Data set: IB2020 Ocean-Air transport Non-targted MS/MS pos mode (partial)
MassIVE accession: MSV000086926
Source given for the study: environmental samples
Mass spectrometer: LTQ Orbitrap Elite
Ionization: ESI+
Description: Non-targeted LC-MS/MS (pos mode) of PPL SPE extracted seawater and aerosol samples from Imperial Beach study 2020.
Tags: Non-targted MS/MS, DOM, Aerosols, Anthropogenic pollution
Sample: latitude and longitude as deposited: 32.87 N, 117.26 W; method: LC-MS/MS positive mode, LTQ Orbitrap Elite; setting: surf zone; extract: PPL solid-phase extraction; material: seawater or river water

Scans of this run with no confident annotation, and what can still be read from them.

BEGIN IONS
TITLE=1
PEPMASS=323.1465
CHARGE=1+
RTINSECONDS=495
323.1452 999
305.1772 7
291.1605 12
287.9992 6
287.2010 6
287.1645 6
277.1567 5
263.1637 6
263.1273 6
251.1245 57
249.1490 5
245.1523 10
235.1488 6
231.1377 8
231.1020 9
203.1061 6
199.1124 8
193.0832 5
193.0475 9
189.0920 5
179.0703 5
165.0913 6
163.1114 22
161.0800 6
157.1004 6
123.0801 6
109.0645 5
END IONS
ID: Ion formula probably C15H24NaO6+. Estimated probability 0.84.
Annotated peaks: 109.0645 = C7H9O+; 123.0801 = C8H11O+; 157.1004 = C12H13+ loss of C3H11NaO6; 161.0800 = C7H13O4+ loss of C8H11NaO2; 163.1114 = C11H15O+ loss of C4H9NaO5; 165.0913 = C10H13O2+ loss of C5H11NaO4; 179.0703 = C10H11O3+ loss of C5H13NaO3; 193.0832 = C9H14NaO3+ loss of C6H10O3; 203.1061 = C13H15O2+ loss of C2H9NaO4; 231.1377 = C15H19O2+ loss of H5NaO4; 251.1245 = C12H20NaO4+ loss of C3H4O2; 263.1273 = C15H19O4+ loss of H5NaO2; 323.1452 = C15H24NaO6+ precursor

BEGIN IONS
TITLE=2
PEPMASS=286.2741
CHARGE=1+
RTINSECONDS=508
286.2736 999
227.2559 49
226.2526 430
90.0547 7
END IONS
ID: Ion C17H36NO2+, likely [M+H]+ of C17H35NO2; structure open. Class: Carboxylic acids and derivatives. Estimated probability 0.87.
Chance of each structure for C17H35NO2 [M+H]+: 0.11 3-(tetradecylamino)propanoic acid, CCCCCCCCCCCCCCNCCC(=O)O; 0.89 something else
Annotated peaks: 226.2526 = C15H32N+ loss of C2H4O2; 286.2736 = C17H36NO2+ precursor

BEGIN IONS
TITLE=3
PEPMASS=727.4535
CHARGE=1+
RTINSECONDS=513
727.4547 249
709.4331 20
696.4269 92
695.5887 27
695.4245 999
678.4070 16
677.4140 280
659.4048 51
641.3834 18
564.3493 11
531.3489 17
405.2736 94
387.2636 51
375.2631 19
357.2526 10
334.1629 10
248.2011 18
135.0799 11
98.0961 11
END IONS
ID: Candidate ion formulas, none certain: C41H63N2O9+ (score 0.11, explains 75%). Precursor loses CH4O to 695.4245.

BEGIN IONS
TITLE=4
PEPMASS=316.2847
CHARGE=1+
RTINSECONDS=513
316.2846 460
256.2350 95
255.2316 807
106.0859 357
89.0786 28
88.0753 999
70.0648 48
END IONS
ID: Ion C18H38NO3+, likely [M+H]+ of C18H37NO3; structure open. Class: Fatty Acyls. Estimated probability 0.98.
Chance of each structure for C18H37NO3 [M+H]+: 0.30 N,N-bis(2-hydroxyethyl)tetradecanamide, CCCCCCCCCCCCCC(=O)N(CCO)CCO; 0.70 something else
Annotated peaks: 70.0648 = C4H8N+; 88.0753 = C4H10NO+; 106.0859 = C4H12NO2+; 255.2316 = C16H31O2+ loss of C2H7NO; 316.2846 = C18H38NO3+ precursor

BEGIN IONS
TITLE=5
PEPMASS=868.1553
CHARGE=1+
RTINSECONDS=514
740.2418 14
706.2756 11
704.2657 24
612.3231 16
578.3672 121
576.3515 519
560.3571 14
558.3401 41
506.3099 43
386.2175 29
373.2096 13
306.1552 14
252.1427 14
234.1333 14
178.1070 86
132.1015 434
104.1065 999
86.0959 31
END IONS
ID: Small ions: 132.1015 C6H14NO2+, 104.1065 C5H14NO+. Possible markers: 104.1065 (choline).

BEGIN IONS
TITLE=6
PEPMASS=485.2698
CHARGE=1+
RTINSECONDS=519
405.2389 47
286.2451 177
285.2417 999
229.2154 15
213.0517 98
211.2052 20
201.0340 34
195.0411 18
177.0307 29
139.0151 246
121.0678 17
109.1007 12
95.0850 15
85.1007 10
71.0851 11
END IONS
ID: Candidate ion formulas, none certain: C22H46O7PS+ (score 0.45, explains 89%).

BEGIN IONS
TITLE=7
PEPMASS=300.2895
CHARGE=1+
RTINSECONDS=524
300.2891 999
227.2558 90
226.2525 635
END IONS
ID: Ion C18H38NO2+, likely [M+H]+ of C18H37NO2; structure open. Class: Carboxylic acids and derivatives. Estimated probability 0.77.
Annotated peaks: 226.2525 = C15H32N+ loss of C3H6O2; 300.2891 = C18H38NO2+ precursor

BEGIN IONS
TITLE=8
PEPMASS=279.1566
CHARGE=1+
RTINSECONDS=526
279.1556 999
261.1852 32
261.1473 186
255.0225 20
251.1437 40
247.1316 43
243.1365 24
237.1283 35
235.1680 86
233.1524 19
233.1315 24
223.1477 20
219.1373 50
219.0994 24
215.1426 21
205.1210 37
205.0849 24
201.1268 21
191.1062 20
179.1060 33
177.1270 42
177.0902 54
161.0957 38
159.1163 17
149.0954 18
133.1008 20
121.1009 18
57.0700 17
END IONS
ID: Small ions: 159.1163 C12H15+, 149.0954 C10H13O+, 121.1009 C9H13+, 57.0700 C4H9+.

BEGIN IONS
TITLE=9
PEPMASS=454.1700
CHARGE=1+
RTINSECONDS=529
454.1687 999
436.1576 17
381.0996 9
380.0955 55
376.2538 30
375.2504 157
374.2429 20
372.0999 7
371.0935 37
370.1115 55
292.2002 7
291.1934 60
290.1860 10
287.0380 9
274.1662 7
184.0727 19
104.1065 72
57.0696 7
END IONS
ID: Precursor loses H2O to 436.1576. Small ions: 104.1065 C5H14NO+. Possible markers: 104.1065 (choline).

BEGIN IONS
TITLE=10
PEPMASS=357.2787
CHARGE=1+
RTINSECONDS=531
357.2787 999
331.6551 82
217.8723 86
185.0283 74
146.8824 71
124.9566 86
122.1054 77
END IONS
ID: Composition C24H37O2+; not identified further. A better scan would help confirm this.

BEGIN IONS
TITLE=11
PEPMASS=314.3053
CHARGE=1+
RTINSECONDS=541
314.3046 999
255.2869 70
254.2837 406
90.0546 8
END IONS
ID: Ion C19H40NO2+, likely [M+H]+ of C19H39NO2; structure open. Estimated probability 0.83.
Annotated peaks: 254.2837 = C17H36N+ loss of C2H4O2; 314.3046 = C19H40NO2+ precursor

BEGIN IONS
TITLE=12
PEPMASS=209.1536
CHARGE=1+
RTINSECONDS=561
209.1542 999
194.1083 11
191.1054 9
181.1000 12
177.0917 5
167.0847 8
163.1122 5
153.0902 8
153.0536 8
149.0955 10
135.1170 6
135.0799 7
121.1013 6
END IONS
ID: Ion C13H21O2+, likely [M+H]+ of C13H20O2; structure open.

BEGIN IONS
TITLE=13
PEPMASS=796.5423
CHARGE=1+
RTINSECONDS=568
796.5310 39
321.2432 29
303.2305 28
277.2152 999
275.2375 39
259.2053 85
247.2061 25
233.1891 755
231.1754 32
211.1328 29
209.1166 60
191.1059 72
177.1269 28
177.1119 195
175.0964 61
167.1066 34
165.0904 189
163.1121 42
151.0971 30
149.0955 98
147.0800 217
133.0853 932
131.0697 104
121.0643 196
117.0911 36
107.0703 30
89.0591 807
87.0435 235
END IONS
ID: Ion C40H78NO14+, likely [M+NH4]+ of C40H74O14; structure open. Estimated probability 0.89.
Chance of each structure for C40H74O14 [M+NH4]+: 0.46 Triton X-100.13, CC(C)(C)CC(C)(C)c1ccc(OCCOCCOCCOCCOCCOCCOCCOCCOCCOCCOCCOCCOCCO)cc1; 0.13 CCCCCCCCc1ccc(OCCOCCOCCOCCOCCOCCOCCOCCOCCOCCOCCOCCOCCO)cc1; 0.41 something else
Annotated peaks: 87.0435 = C4H7O2+; 89.0591 = C4H9O2+; 121.0643 = C8H9O+; 131.0697 = C6H11O3+; 133.0853 = C6H13O3+; 147.0800 = C10H11O+; 149.0955 = C10H13O+; 163.1121 = C11H15O+; 165.0904 = C10H13O2+; 175.0964 = C8H15O4+; 177.1119 = C8H17O4+; 191.1059 = C12H15O2+; 209.1166 = C12H17O3+; 233.1891 = C16H25O+; 259.2053 = C18H27O+; 277.2152 = C18H29O2+; 796.5310 = C40H78NO14+ precursor

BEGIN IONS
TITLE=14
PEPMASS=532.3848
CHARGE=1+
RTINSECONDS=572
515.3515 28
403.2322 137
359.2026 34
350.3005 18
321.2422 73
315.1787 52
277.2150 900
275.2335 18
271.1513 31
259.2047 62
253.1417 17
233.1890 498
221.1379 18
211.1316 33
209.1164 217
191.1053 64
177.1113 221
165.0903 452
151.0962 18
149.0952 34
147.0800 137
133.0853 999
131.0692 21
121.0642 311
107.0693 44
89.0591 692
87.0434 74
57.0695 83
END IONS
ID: Likely CC(C)(C)CC(C)(C)c1ccc(OCCOCCOCCOCCOCCOCCOCCO)cc1 (C28H50O8, [M+NH4]+). Class: Benzene and substituted derivatives. Estimated probability 0.74.
Chance of each structure for C28H50O8 [M+NH4]+: 0.74 CC(C)(C)CC(C)(C)c1ccc(OCCOCCOCCOCCOCCOCCOCCO)cc1; 0.26 something else
Annotated peaks: 57.0695 = C4H9+ (*C(C)(C)C); 87.0434 = C4H7O2+; 107.0693 = C4H11O3+ (*OCCOCCO); 121.0642 = C8H9O+; 147.0800 = C10H11O+; 165.0903 = C10H13O2+; 191.1053 = C12H15O2+; 209.1164 = C12H17O3+; 233.1890 = C16H25O+ (*CCOc1ccc(C(C)(C)CC(C)(C)C)cc1); 259.2047 = C18H27O+; 277.2150 = C18H29O2+ (*CCOCCOc1ccc(C(C)(C)CC(C)(C)C)cc1); 315.1787 = C16H27O6+; 403.2322 = C20H35O8+ (*c1ccc(OCCOCCOCCOCCOCCOCCOCCO)cc1)

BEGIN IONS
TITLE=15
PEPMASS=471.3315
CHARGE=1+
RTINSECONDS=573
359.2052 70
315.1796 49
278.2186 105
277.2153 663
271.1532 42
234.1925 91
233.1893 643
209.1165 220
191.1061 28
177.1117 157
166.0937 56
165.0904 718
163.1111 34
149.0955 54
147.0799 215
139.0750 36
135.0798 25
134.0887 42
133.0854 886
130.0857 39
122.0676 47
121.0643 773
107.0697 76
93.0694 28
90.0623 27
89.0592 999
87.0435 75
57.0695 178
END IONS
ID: Tentatively CC(C)(C)CC(C)(C)c1ccc(OCCOCCOCCOCCOCCOCCO)cc1 (C26H46O7, [M+H]+). Class: Benzene and substituted derivatives. Estimated probability 0.64.
Chance of each structure for C26H46O7 [M+H]+: 0.64 CC(C)(C)CC(C)(C)c1ccc(OCCOCCOCCOCCOCCOCCO)cc1; 0.36 something else
Annotated peaks: 57.0695 = C4H9+; 87.0435 = C4H7O2+; 107.0697 = C4H11O3+; 121.0643 = C8H9O+; 147.0799 = C10H11O+; 149.0955 = C10H13O+; 165.0904 = C10H13O2+; 209.1165 = C12H17O3+; 233.1893 = C16H25O+; 271.1532 = C14H23O5+; 277.2153 = C18H29O2+ loss of C8H18O5; 315.1796 = C16H27O6+ loss of C10H20O; 359.2052 = C18H31O7+ loss of C8H16

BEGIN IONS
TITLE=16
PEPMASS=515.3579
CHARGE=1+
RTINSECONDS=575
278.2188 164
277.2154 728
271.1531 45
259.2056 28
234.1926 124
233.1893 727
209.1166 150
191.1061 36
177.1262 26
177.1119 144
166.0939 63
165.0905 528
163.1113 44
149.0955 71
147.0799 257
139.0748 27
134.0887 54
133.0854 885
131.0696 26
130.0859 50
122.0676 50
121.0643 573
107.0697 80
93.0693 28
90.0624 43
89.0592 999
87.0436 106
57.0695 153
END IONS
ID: Likely CC(C)(C)CC(C)(C)c1ccc(OCCOCCOCCOCCOCCOCCOCCO)cc1 (C28H50O8, [M+H]+). Class: Benzene and substituted derivatives. Estimated probability 0.71.
Chance of each structure for C28H50O8 [M+H]+: 0.71 CC(C)(C)CC(C)(C)c1ccc(OCCOCCOCCOCCOCCOCCOCCO)cc1; 0.29 something else
Annotated peaks: 57.0695 = C4H9+ (*C(C)(C)C); 87.0436 = C4H7O2+; 107.0697 = C4H11O3+ (*OCCOCCO); 121.0643 = C8H9O+; 147.0799 = C10H11O+; 149.0955 = C10H13O+; 163.1113 = C11H15O+; 165.0905 = C10H13O2+; 209.1166 = C12H17O3+; 233.1893 = C16H25O+ (*CCOc1ccc(C(C)(C)CC(C)(C)C)cc1); 271.1531 = C14H23O5+; 277.2154 = C18H29O2+ (*CCOCCOc1ccc(C(C)(C)CC(C)(C)C)cc1)

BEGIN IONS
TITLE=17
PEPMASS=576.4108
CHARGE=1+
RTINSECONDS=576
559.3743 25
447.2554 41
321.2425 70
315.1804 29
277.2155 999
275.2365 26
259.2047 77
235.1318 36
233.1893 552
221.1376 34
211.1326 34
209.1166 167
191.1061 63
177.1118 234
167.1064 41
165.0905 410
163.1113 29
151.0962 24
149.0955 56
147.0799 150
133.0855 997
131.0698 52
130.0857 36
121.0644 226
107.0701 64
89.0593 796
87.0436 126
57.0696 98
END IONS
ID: Tentatively Anapoe-X-114, CC(C)(C)CC(C)(C)c1ccc(OCCOCCOCCOCCOCCOCCOCCOCCO)cc1 (C30H54O9, [M+NH4]+). Estimated probability 0.53.
Chance of each structure for C30H54O9 [M+NH4]+: 0.53 Anapoe-X-114, CC(C)(C)CC(C)(C)c1ccc(OCCOCCOCCOCCOCCOCCOCCOCCO)cc1; 0.11 CCCCCCCCc1ccc(OCCOCCOCCOCCOCCOCCOCCOCCO)cc1; 0.36 something else
Annotated peaks: 57.0696 = C4H9+; 87.0436 = C4H7O2+; 89.0593 = C4H9O2+; 107.0701 = C4H11O3+; 121.0644 = C8H9O+; 131.0698 = C6H11O3+; 133.0855 = C6H13O3+; 147.0799 = C10H11O+; 149.0955 = C10H13O+; 165.0905 = C10H13O2+; 167.1064 = C10H15O2+; 177.1118 = C8H17O4+; 191.1061 = C12H15O2+; 209.1166 = C12H17O3+; 233.1893 = C16H25O+; 259.2047 = C18H27O+; 277.2155 = C18H29O2+

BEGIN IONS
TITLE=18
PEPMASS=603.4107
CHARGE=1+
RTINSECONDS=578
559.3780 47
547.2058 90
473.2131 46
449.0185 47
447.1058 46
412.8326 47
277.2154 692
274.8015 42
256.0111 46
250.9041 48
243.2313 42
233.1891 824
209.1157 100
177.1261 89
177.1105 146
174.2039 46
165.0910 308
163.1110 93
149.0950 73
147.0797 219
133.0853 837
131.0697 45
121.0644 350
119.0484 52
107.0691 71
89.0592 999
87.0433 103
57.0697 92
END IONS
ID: Tentatively Igepal CA, CC(C)(C)CC(C)(C)c1ccc(OCCOCCOCCOCCOCCOCCOCCOCCOCCO)cc1 (C32H58O10, [M+H]+). Class: Benzene and substituted derivatives. Estimated probability 0.55.
Chance of each structure for C32H58O10 [M+H]+: 0.55 Igepal CA, CC(C)(C)CC(C)(C)c1ccc(OCCOCCOCCOCCOCCOCCOCCOCCOCCO)cc1; 0.45 something else
Annotated peaks: 57.0697 = C4H9+; 87.0433 = C4H7O2+; 89.0592 = C4H9O2+; 107.0691 = C4H11O3+; 119.0484 = C8H7O+; 121.0644 = C8H9O+; 131.0697 = C6H11O3+; 133.0853 = C6H13O3+; 147.0797 = C10H11O+; 149.0950 = C10H13O+; 163.1110 = C11H15O+; 165.0910 = C10H13O2+; 177.1105 = C8H17O4+; 177.1261 = C12H17O+; 209.1157 = C12H17O3+; 233.1891 = C16H25O+; 243.2313 = C15H31O2+; 277.2154 = C18H29O2+

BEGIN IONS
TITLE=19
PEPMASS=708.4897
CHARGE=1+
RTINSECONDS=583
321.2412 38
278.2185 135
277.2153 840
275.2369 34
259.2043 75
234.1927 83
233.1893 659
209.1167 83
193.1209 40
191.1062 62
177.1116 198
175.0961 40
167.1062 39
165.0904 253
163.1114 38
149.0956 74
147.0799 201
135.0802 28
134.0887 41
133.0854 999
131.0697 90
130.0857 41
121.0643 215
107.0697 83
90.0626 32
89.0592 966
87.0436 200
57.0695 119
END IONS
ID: Ion C36H70NO12+, likely [M+NH4]+ of C36H66O12; structure open. Estimated probability 0.87.
Chance of each structure for C36H66O12 [M+NH4]+: 0.44 Octoxynol-11, CC(C)(C)CC(C)(C)c1ccc(OCCOCCOCCOCCOCCOCCOCCOCCOCCOCCOCCO)cc1; 0.20 CCCCCCCCc1ccc(OCCOCCOCCOCCOCCOCCOCCOCCOCCOCCOCCO)cc1; 0.36 something else
Annotated peaks: 57.0695 = C4H9+; 87.0436 = C4H7O2+; 89.0592 = C4H9O2+; 107.0697 = C4H11O3+; 121.0643 = C8H9O+; 131.0697 = C6H11O3+; 133.0854 = C6H13O3+; 147.0799 = C10H11O+; 149.0956 = C10H13O+; 165.0904 = C10H13O2+; 177.1116 = C8H17O4+; 191.1062 = C12H15O2+; 193.1209 = C12H17O2+; 209.1167 = C12H17O3+; 233.1893 = C16H25O+; 259.2043 = C18H27O+; 277.2153 = C18H29O2+
